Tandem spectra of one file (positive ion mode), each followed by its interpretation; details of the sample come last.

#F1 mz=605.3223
[(335.1750,100)|(549.2546,62) C29H43O6P2+ (C4H8 lost)|(271.1896,41)|(279.1048,38)|(493.2234,20)|(297.0804,13)|(215.1627,11)|(241.1426,8)|(222.9937,8) C6H9O5P2+|(243.2382,7)|(587.6396,6)|(437.1667,6) C22H31O5P2+|(353.1685,5)|(159.0693,4)]
What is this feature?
[M+H]+ of C33H50O6P2, probably Bis (2,4-di-tert-butylphenyl) pentaerythritol diphosphite, CC(C)(C)c1ccc(OP2OCC3(CO2)COP(Oc2ccc(C(C)(C)C)cc2C(C)(C)C)OC3)c(C(C)(C)C)c1. Class: Benzene and substituted derivatives. A better scan would help confirm this. (p = 0.73). tR 80.0 min.
Candidates for C33H50O6P2 [M+H]+, with the chance of each: Bis (2,4-di-tert-butylphenyl) pentaerythritol diphosphite, CC(C)(C)c1ccc(OP2OCC3(CO2)COP(Oc2ccc(C(C)(C)C)cc2C(C)(C)C)OC3)c(C(C)(C)C)c1: 73% | not listed: 27%

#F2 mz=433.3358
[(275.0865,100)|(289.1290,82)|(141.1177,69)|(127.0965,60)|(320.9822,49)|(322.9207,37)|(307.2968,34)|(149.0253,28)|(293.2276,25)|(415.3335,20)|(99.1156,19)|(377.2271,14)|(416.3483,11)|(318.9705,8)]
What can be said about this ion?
Best ion formula, uncertain: C27H45O4+. A better scan would help confirm this. Some main peaks are unassigned, so the spectrum may be mixed. tR 76.8 min.

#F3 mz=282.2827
[(282.2823,100) C18H36NO+ precursor|(247.2447,31) C18H31+ (H2O + NH3 lost)|(265.2556,29) C18H33O+ (NH3 lost)|(97.1023,15) C7H13+|(114.0926,12) C6H12NO+|(111.1181,11) C8H15+|(95.0866,10) C7H11+|(128.1084,10) C7H14NO+|(135.1182,9) C10H15+|(109.1023,9) C8H13+|(149.1341,9) C11H17+|(100.0768,7) C5H10NO+|(142.1241,7) C8H16NO+|(163.1497,7)]
Annotation?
A weak lead: FA 18:1 amide, C18H35NO, [M+H]+. (p = 0.53). tR 80.5 min.

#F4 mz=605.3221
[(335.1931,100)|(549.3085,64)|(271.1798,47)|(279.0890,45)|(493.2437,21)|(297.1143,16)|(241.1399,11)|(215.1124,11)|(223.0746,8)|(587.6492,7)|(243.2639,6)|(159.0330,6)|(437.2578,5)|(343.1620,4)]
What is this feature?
Ion formula C33H51O6P2+; adduct and structure open. A better scan would help confirm this. tR 76.8 min.

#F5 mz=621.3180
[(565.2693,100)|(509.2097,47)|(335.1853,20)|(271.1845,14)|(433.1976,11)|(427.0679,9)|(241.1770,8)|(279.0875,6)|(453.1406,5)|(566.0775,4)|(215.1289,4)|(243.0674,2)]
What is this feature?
Ion formula C33H51O7P2+; adduct and structure open. A better scan would help confirm this. Some main peaks are unassigned, so the spectrum may be mixed. tR 80.6 min.

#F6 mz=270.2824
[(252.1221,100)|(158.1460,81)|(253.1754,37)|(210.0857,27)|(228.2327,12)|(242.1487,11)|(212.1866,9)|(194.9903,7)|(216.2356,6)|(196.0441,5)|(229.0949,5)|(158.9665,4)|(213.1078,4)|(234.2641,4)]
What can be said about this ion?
Best ion formula, uncertain: C17H36NO+. A better scan would help confirm this. Some main peaks are unassigned, so the spectrum may be mixed. tR 79.2 min.

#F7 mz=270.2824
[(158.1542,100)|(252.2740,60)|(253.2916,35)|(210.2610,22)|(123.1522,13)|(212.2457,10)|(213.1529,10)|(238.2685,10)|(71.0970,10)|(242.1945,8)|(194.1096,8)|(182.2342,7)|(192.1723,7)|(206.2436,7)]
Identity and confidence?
Best ion formula, uncertain: C17H36NO+. tR 80.3 min.

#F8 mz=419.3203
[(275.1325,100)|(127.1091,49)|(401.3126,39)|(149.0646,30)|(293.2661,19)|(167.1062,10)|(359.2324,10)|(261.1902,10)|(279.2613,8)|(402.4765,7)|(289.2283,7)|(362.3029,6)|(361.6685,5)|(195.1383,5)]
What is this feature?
Best ion formula, uncertain: C26H43O4+. A better scan would help confirm this. Some main peaks are unassigned, so the spectrum may be mixed. tR 80.4 min.

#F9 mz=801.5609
[(219.1396,100) C14H19O2+|(784.3895,32)|(728.4971,11) C46H66NO6+ (C2H7N3 lost)|(203.1447,9) C14H19O+|(783.1151,5)|(560.1906,3)|(219.8926,3)|(504.1583,2)]
Which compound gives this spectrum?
[M+NH4]+ of C48H69N3O6; probably Irganox 3114, CC(C)(C)c1cc(Cn2c(=O)n(Cc3cc(C(C)(C)C)c(O)c(C(C)(C)C)c3)c(=O)n(Cc3cc(C(C)(C)C)c(O)c(C(C)(C)C)c3)c2=O)cc(C(C)(C)C)c1O or a near isomer. A better scan would help confirm this. (p = 0.71). tR 79.5 min.
Candidates for C48H69N3O6 [M+NH4]+, with the chance of each: Irganox 3114, CC(C)(C)c1cc(Cn2c(=O)n(Cc3cc(C(C)(C)C)c(O)c(C(C)(C)C)c3)c(=O)n(Cc3cc(C(C)(C)C)c(O)c(C(C)(C)C)c3)c2=O)cc(C(C)(C)C)c1O: 38% | CC(C)Cc1cc(Cn2c(=O)n(Cc3cc(CC(C)C)c(O)c(C(C)(C)C)c3)c(=O)n(Cc3cc(CC(C)C)c(O)c(C(C)(C)C)c3)c2=O)cc(C(C)(C)C)c1O: 3% | not listed: 59%

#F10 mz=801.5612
[(219.1460,100) C8H19N4O3+|(784.3882,29)|(728.4723,8) C44H62N3O6+ (C4H11N lost)|(782.9655,8)|(203.1449,7) C14H19O+|(504.0605,4)|(560.3658,3)]
Best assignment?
[M+NH4]+ of C48H69N3O6; probably Irganox 3114, CC(C)(C)c1cc(Cn2c(=O)n(Cc3cc(C(C)(C)C)c(O)c(C(C)(C)C)c3)c(=O)n(Cc3cc(C(C)(C)C)c(O)c(C(C)(C)C)c3)c2=O)cc(C(C)(C)C)c1O or a near isomer. A better scan would help confirm this. (p = 0.71). tR 78.4 min.
Candidates for C48H69N3O6 [M+NH4]+, with the chance of each: Irganox 3114, CC(C)(C)c1cc(Cn2c(=O)n(Cc3cc(C(C)(C)C)c(O)c(C(C)(C)C)c3)c(=O)n(Cc3cc(C(C)(C)C)c(O)c(C(C)(C)C)c3)c2=O)cc(C(C)(C)C)c1O: 38% | CC(C)Cc1cc(Cn2c(=O)n(Cc3cc(CC(C)C)c(O)c(C(C)(C)C)c3)c(=O)n(Cc3cc(CC(C)C)c(O)c(C(C)(C)C)c3)c2=O)cc(C(C)(C)C)c1O: 3% | not listed: 59%

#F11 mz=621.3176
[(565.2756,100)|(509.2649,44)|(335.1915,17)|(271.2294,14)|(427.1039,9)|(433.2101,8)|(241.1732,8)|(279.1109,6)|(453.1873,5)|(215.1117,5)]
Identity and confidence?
Ion formula C33H51O7P2+; adduct and structure open. A better scan would help confirm this. Some main peaks are unassigned, so the spectrum may be mixed. tR 79.5 min.

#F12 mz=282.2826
[(282.2822,100) C18H36NO+ precursor|(247.2447,31) C18H31+ (H2O + NH3 lost)|(265.2555,29) C18H33O+ (NH3 lost)|(97.1023,14) C7H13+|(114.0926,11) C6H12NO+|(111.1181,10) C8H15+|(135.1182,10) C10H15+|(128.1083,9) C7H14NO+|(95.0866,9) C7H11+|(149.1340,9) C11H17+|(109.1024,8) C8H13+|(100.0768,7) C5H10NO+|(142.1241,7) C8H16NO+|(163.1499,6)]
Which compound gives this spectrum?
A weak lead: FA 18:1 amide, C18H35NO, [M+H]+. (p = 0.53). tR 79.4 min.

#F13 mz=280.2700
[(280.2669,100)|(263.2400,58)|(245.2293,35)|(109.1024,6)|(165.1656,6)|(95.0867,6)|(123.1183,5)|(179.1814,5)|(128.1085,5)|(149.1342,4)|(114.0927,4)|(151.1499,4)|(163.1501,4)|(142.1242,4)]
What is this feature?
Not annotated. tR 78.5 min.

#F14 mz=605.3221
[(335.1744,100)|(549.2601,65) C29H43O6P2+ (C4H8 lost)|(279.0835,42)|(271.1930,35)|(493.2034,25)|(297.1080,14)|(241.1275,13)|(215.0663,10)|(223.0635,8)|(243.2305,8)|(353.2960,6)|(159.0693,5)|(587.6161,5)|(437.2195,4)]
Which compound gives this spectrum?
[M+H]+ of C33H50O6P2, probably Bis (2,4-di-tert-butylphenyl) pentaerythritol diphosphite, CC(C)(C)c1ccc(OP2OCC3(CO2)COP(Oc2ccc(C(C)(C)C)cc2C(C)(C)C)OC3)c(C(C)(C)C)c1. A better scan would help confirm this. (p = 0.73). tR 77.8 min.
Candidates for C33H50O6P2 [M+H]+, with the chance of each: Bis (2,4-di-tert-butylphenyl) pentaerythritol diphosphite, CC(C)(C)c1ccc(OP2OCC3(CO2)COP(Oc2ccc(C(C)(C)C)cc2C(C)(C)C)OC3)c(C(C)(C)C)c1: 73% | not listed: 27%

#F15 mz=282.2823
[(282.2823,100) C18H36NO+ precursor|(247.2446,32) C18H31+ (H2O + NH3 lost)|(265.2556,29) C18H33O+ (NH3 lost)|(97.1023,15) C7H13+|(114.0926,12) C6H12NO+|(135.1183,11) C10H15+|(111.1181,10) C8H15+|(128.1084,10) C7H14NO+|(149.1341,9) C11H17+|(95.0866,8) C7H11+|(109.1024,8) C8H13+|(100.0769,6) C5H10NO+|(121.1025,6) C9H13+|(142.1241,6) C8H16NO+]
Best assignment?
A weak lead: FA 18:1 amide, C18H35NO, [M+H]+. (p = 0.53). tR 77.2 min.

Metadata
Species: Mus musculus
Instrument: LTQ Orbitrap Velos
Study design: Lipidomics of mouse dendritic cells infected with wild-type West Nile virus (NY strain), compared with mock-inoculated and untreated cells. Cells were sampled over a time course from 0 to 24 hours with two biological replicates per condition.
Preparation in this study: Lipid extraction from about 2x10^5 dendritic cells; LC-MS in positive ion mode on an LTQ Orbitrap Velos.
This injection: method: lipidomics, positive mode, LTQ Orbitrap Velos; material: dendritic cells; time: 8 h; treatment: mock inoculum
Study: Mouse dendritic cell lipidome response to wild-type West Nile virus (WNV-NY)
